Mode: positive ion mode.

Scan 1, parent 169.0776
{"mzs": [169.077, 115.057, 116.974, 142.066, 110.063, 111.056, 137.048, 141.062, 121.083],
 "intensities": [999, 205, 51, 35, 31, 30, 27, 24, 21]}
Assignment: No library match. No confident formula. Low-mass fragments fit 142.066 C10H8N+. Eluted at 152 s.

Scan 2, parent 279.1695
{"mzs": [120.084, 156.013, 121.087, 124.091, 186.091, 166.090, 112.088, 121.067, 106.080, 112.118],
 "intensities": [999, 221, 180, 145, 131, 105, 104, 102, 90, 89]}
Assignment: Ion formula probably C15H23N2O3+. Much of the strong signal is not assigned to this ion. Eluted at 167 s.

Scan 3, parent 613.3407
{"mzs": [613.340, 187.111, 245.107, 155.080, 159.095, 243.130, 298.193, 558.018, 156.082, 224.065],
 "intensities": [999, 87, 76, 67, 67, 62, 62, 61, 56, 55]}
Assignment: Composition C26H54NaO14+; not identified further. This ion alone may not settle the call. Eluted at 193 s.

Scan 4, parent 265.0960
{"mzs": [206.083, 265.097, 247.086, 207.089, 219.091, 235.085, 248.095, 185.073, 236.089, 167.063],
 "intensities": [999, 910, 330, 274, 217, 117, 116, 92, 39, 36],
 "label": ["", "C16H13N2O2+ precursor", "C16H11N2O+ (H2O lost)", "", "C15H11N2+ (CH2O2 lost)", "C15H11N2O+ (CH2O lost)", "", "", "", ""]}
Assignment: [M+H]+ of C16H12N2O2, probably Perlolyrine, OCc1ccc(-c2nccc3c2[nH]c2ccccc23)o1. Eluted at 196 s.
Candidates for C16H12N2O2 [M+H]+, with the chance of each: Perlolyrine, OCc1ccc(-c2nccc3c2[nH]c2ccccc23)o1 73% | something else 27%

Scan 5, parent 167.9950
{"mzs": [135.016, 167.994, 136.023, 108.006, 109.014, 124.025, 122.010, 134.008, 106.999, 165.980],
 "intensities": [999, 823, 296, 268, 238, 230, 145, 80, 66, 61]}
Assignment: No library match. Candidate ion formulas, none certain: C3H6NO5S+ (70% of fragment height). Assuming C3H6NO5S+: fragment formulas: 136.023 C3H6NO5+, 134.008 C3H4NO5+, 124.025 C2H6NO5+, 122.010 C2H4NO5+, 109.014 C2H5O5+, 106.999 C2H3O5+. Eluted at 226 s.

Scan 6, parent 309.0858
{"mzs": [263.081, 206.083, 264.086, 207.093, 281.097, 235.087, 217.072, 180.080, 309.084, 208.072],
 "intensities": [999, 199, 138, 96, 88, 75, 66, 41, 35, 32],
 "label": ["C16H11N2O2+ (CH2O2 lost)", "", "", "C14H11N2+ (C3H2O4 lost)", "", "C15H11N2O+ (C2H2O3 lost)", "", "C13H10N+ (C4H3NO4 lost)", "", ""]}
Assignment: [M+H]+ of C17H12N2O4, probably Flazin, O=C(O)c1cc2c([nH]c3ccccc32)c(-c2ccc(CO)o2)n1. Class: Harmala alkaloids. Eluted at 230 s.
Candidates for C17H12N2O4 [M+H]+, with the chance of each: Flazin, O=C(O)c1cc2c([nH]c3ccccc32)c(-c2ccc(CO)o2)n1 79% | something else 21%

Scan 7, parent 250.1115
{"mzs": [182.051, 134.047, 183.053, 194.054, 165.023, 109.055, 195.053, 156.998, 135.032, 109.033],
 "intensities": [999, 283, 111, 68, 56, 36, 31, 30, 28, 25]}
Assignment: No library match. No confident formula. Mass differences fit C5H8 to 182.051. Eluted at 251 s.

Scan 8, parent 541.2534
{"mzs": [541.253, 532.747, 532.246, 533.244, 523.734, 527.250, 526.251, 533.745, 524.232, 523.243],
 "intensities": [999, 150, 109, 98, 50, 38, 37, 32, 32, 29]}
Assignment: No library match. No confident formula. Mass differences fit NH3 to 524.232, H2O to 523.243. Eluted at 274 s.

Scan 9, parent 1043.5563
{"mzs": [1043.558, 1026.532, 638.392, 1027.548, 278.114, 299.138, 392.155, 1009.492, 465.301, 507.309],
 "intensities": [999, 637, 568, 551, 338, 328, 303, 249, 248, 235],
 "label": ["C48H75N12O14+ precursor", "C48H72N11O14+ (NH3 lost)", "", "", "", "", "", "", "", ""]}
Assignment: Ion formula probably C48H75N12O14+. Eluted at 276 s.
Candidates for C48H74N12O14 [M+H]+, with the chance of each: epichlicin, CCCCCCCCCCCC1CC(=O)NC(CC(N)=O)C(=O)NC(Cc2ccc(O)cc2)C(=O)NC(CC(N)=O)C(=O)NC(CCC(N)=O)C(=O)NC(CO)C(=O)NC(CC(N)=O)C(=O)N2CCCC2C(=O)N1 29% | Iturin A, CC(C)CCCCCCCCC1CC(=O)NC(CC(N)=O)C(=O)NC(Cc2ccc(O)cc2)C(=O)NC(CC(N)=O)C(=O)NC(CCC(N)=O)C(=O)N2CCCC2C(=O)NC(CC(N)=O)C(=O)NC(CO)C(=O)N1 7% | CCCCCCCCCCCC1CC(O)=NC(CC(N)=O)C(O)=NC(Cc2ccc(O)cc2)C(O)=NC(CC(N)=O)C(O)=NC(CCC(N)=O)C(=O)N2CCCC2C(O)=NC(CC(N)=O)C(O)=NC(CO)C(O)=N1 7% | something else 57%

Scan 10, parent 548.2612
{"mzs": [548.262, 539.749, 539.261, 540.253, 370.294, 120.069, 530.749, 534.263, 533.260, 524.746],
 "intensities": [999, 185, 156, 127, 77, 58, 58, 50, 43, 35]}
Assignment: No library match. No confident formula. Eluted at 286 s.

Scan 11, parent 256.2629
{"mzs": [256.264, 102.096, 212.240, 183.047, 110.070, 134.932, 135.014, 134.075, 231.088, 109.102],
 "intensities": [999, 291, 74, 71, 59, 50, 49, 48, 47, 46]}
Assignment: Ion formula probably C16H34NO+. A better scan would help confirm this. Eluted at 292 s.

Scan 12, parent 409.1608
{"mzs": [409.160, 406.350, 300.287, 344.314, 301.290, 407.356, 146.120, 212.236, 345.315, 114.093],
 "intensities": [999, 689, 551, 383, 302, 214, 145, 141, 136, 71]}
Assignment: Composition C22H26NaO6+; not identified further. This ion alone may not settle the call. Much of the strong signal is not assigned to this ion. Eluted at 298 s.

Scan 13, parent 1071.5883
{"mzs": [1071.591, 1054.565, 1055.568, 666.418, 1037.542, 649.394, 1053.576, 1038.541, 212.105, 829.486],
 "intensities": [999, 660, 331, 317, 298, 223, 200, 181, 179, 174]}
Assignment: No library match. No confident formula. Mass differences fit NH3 to 1054.565, H2O to 1053.576. Eluted at 299 s.

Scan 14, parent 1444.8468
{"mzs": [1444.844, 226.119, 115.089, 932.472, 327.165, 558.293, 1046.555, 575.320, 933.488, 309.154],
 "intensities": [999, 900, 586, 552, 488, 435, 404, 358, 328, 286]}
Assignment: C69H115N14O19+; most likely C69H114N14O19 as [M+H]+. No structure assigned. What was isolated is the M+1 isotope of that ion. Eluted at 341 s.

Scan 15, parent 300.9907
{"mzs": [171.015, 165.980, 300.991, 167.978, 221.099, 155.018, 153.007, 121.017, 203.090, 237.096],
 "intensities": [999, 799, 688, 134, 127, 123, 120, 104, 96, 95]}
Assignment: Composition C14H9N2S3+; not identified further. A better scan would help confirm this. Eluted at 382 s.

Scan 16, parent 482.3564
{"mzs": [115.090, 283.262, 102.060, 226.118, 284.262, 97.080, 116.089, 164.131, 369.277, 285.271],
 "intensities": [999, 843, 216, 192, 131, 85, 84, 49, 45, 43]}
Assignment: Ion formula probably C26H48N3O5+. A better scan would help confirm this. Much of the strong signal is not assigned to this ion. Eluted at 383 s.

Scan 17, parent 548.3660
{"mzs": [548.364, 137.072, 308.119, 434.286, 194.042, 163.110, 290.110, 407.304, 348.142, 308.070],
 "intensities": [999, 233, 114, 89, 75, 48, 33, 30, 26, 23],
 "label": ["C28H51N3NaO6+ precursor", "C7H9N2O+", "", "C23H41NNaO5+ (C5H10N2O lost)", "", "C9H16NaO+", "", "", "C16H23NNaO6+", ""]}
Assignment: Ion formula probably C28H51N3NaO6+. This ion alone may not settle the call. Eluted at 386 s.

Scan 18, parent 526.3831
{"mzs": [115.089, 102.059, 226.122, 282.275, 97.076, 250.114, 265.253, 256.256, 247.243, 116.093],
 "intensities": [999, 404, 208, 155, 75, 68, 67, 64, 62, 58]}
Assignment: Ion formula probably C28H52N3O6+. A better scan would help confirm this. Much of the strong signal is not assigned to this ion. Eluted at 387 s.

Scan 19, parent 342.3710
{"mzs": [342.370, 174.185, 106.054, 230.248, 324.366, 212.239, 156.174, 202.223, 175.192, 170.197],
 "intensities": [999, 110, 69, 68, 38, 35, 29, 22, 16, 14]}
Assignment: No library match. No confident formula. Low-mass fragments fit 174.185 C10H24NO+, 156.174 C10H22N+. Eluted at 395 s.

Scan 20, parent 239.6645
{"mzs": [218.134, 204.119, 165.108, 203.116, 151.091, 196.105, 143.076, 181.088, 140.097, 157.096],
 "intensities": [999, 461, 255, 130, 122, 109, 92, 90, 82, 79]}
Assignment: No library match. No confident formula. Eluted at 398 s.

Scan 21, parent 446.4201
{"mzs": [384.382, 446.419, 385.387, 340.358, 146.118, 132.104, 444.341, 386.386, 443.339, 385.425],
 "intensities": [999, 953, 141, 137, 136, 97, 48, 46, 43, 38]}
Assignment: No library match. Candidate ion formulas, none certain: C26H56NO4+ (35% of fragment height). Eluted at 403 s.

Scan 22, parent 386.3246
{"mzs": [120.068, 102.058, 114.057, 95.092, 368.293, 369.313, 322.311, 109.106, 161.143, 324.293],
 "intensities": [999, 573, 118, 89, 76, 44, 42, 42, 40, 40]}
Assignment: Composition C22H44NO4+; not identified further. Much of the strong signal is not assigned to this ion. Eluted at 443 s.

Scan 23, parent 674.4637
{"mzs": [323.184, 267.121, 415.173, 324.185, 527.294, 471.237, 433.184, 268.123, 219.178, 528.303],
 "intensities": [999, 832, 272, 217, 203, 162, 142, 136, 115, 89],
 "label": ["C18H27O5+", "C14H19O5+", "", "", "", "", "C23H29O8+", "", "", ""]}
Assignment: [M+NH4]+ of C39H60O8, probably CC(C)(C)c1cc(CCC(=O)OCC(CO)(CO)COC(=O)CCc2cc(C(C)(C)C)c(O)c(C(C)(C)C)c2)cc(C(C)(C)C)c1O. A better scan would help confirm this. Eluted at 446 s.
Candidates for C39H60O8 [M+NH4]+, with the chance of each: CC(C)(C)c1cc(CCC(=O)OCC(CO)(CO)COC(=O)CCc2cc(C(C)(C)C)c(O)c(C(C)(C)C)c2)cc(C(C)(C)C)c1O 73% | something else 27%

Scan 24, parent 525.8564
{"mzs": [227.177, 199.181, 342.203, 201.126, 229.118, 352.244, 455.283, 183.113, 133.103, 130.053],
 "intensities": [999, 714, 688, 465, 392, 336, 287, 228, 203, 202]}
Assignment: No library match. No confident formula. Low-mass fragments fit 133.103 C10H13+. Eluted at 475 s.

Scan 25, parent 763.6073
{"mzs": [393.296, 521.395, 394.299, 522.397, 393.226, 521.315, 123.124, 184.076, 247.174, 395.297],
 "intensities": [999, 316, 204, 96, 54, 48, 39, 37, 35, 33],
 "label": ["C22H42NaO4+", "", "", "", "", "", "", "", "", ""]}
Assignment: [2M+Na]+ of C22H42O4; a weak lead is Di(2-ethylhexyl) adipate, CCCCC(CC)COC(=O)CCCCC(=O)OCC(CC)CCCC or something close to it. This ion alone may not settle the call. Eluted at 508 s.

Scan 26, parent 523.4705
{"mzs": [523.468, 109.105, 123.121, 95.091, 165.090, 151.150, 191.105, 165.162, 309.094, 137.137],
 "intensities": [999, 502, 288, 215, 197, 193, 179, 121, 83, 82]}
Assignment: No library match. No confident formula. Low-mass fragments fit 151.150 C11H19+. Eluted at 532 s.

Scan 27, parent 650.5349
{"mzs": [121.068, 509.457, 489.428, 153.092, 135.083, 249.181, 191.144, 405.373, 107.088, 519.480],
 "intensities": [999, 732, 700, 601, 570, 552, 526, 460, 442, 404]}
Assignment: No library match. No confident formula. Eluted at 575 s.

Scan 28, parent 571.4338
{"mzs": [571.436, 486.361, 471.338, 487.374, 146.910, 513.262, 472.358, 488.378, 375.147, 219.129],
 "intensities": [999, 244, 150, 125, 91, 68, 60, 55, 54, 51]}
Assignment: Ion formula probably C34H60NaO5+. A better scan would help confirm this. Eluted at 579 s.

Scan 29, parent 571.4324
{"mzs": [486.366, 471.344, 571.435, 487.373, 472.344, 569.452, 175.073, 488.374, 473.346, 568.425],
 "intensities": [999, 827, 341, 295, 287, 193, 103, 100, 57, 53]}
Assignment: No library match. Candidate ion formulas, none certain: C31H59N2O7+ (73% of fragment height). Eluted at 602 s.

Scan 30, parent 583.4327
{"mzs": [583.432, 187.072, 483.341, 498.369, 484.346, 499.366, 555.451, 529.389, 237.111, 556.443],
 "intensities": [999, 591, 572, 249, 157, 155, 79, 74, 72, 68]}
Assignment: Ion formula probably C35H60NaO5+. This ion alone may not settle the call. Eluted at 605 s.

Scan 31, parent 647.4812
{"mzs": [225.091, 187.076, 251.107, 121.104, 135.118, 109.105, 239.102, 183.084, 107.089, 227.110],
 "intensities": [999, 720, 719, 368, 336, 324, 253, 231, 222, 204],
 "label": ["C15H13O2+", "C12H11O2+", "C17H15O2+", "", "C10H15+", "", "", "", "", ""]}
Assignment: C46H63O2+; most likely C46H62O2 as [M+H]+. No structure assigned. A better scan would help confirm this. Eluted at 618 s.

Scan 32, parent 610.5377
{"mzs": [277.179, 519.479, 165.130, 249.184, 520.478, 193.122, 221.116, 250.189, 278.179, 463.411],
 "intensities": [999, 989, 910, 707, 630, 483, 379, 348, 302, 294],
 "label": ["C17H25O3+", "C34H63O3+ (C3H9NO2 lost)", "", "C16H25O2+", "C33H62NO3+ (C4H10O2 lost)", "C12H17O2+", "", "", "", ""]}
Assignment: Ion formula probably C37H72NO5+. Eluted at 624 s.

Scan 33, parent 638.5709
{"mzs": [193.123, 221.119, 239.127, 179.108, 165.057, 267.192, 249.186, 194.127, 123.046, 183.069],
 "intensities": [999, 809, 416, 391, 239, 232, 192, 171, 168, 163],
 "label": ["C12H17O2+", "C13H17O3+", "C13H19O4+", "C11H15O2+", "C9H9O3+", "", "C16H25O2+", "", "", ""]}
Assignment: Ion formula probably C39H76NO5+. Eluted at 658 s.

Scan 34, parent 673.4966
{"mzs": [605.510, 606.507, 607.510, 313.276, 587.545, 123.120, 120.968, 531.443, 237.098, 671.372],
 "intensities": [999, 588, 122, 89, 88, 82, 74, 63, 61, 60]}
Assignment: Reads as inorganic or metal-containing ion. A better scan would help confirm this. Eluted at 695 s.

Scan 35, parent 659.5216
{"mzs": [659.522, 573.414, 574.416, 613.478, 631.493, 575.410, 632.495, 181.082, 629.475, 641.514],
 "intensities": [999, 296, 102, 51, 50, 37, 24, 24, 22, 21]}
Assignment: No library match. Candidate ion formulas, none certain: C36H71N2O8+ (84% of fragment height). Mass differences fit C2H4 to 631.493. Eluted at 706 s.

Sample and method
Species: Bacillus subtilis
Acquired on: maXis
Study design: Bacillus subtilis EA-CB0015 morphotype strains (ML, S, T, and the combined MLDT) were compared with the wild type. Intracellular and extracellular methanol-water extracts were profiled by LC-MS/MS to see how metabolite profiles differ between morphotypes.
Genotype: morphotype T
Strain: EA-CB0015
Title: Morphotypes of Bacillus subtilis EA-CB0015
Accession: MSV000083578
